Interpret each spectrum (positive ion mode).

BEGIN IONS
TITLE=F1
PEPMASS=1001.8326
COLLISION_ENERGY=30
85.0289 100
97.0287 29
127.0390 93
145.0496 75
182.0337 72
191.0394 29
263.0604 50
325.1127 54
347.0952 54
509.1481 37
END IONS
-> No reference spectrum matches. Formula: undetermined. By mass alone: 145.0496 C6H9O4+, 127.0390 C6H7O3+, 97.0287 C5H5O2+, 85.0289 C4H5O2+. The spectrum may be mixed. Elutes at 760 s.

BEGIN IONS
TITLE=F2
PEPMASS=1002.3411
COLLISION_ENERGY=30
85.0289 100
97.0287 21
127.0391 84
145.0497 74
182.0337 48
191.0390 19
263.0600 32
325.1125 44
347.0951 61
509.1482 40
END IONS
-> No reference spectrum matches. Formula: undetermined. By mass alone: 145.0497 C6H9O4+, 127.0391 C6H7O3+, 97.0287 C5H5O2+, 85.0289 C4H5O2+. The spectrum may be mixed. Elutes at 758 s.

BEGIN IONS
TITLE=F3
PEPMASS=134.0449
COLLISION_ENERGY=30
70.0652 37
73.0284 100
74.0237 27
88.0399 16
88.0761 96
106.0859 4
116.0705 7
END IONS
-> [M+H]+ of C4H7NO4; best candidate, uncertain: Aspartic acid, NC(CC(=O)O)C(=O)O. Class: Carboxylic acids and derivatives. (p = 0.63) The spectrum may be mixed. Elutes at 774 s.
Assigned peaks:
73.0284 = C3H5O2+ loss of CH3NO2
74.0237 = C2H4NO2+ loss of C2H4O2
88.0399 = C3H6NO2+ loss of CH2O2
Ranked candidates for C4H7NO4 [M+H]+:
Aspartic acid, NC(CC(=O)O)C(=O)O 0.63
none of these 0.37

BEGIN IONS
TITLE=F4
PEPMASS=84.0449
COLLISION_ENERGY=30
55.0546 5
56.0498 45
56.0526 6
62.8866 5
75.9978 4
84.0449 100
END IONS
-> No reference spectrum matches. Formula: undetermined. Mass differences fit CO to 56.0498. By mass alone: 56.0498 C3H6N+. Elutes at 750 s.

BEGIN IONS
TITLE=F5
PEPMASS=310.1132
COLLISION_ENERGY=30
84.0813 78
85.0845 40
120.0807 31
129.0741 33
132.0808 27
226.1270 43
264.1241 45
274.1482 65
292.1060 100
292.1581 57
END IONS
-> Tentative composition C11H20NO9+. The spectrum may be mixed. Elutes at 756 s.

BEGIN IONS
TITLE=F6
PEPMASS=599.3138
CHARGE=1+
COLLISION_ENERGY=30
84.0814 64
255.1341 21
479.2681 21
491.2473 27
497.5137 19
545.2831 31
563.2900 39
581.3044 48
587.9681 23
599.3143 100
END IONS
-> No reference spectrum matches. Formula: undetermined. Mass differences fit H2O to 581.3044, 3 H2O to 545.2831. Elutes at 753 s.

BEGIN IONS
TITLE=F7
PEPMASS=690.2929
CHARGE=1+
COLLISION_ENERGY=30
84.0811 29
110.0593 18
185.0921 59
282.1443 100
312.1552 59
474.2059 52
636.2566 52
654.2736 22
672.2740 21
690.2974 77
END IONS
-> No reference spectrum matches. Formula: undetermined. Mass differences fit 2 H2O to 654.2736. By mass alone: 84.0811 C5H10N+. Often a marker: 84.0811 (lysine or pipecolate immonium); isomers are possible. Elutes at 743 s.

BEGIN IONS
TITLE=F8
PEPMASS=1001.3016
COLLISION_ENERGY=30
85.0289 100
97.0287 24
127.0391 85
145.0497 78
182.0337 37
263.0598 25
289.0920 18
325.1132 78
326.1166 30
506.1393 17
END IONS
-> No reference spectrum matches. Formula: undetermined. By mass alone: 145.0497 C6H9O4+, 127.0391 C6H7O3+, 97.0287 C5H5O2+, 85.0289 C4H5O2+. The spectrum may be mixed. Elutes at 754 s.

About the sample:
Instrument: Thermo Q Exactive HF hybrid Orbitrap
Sample metadata: run type: pooled QC; material: Feces; chromatography: HILIC; XBridge BEH Amide (100 x 2.1mm,2.5um)
Dataset: Short-term alterations in dietary amino acids override host genetic susceptibility and reveal mechanisms of Salmonella Typhimurium small intestine colonization
Accession: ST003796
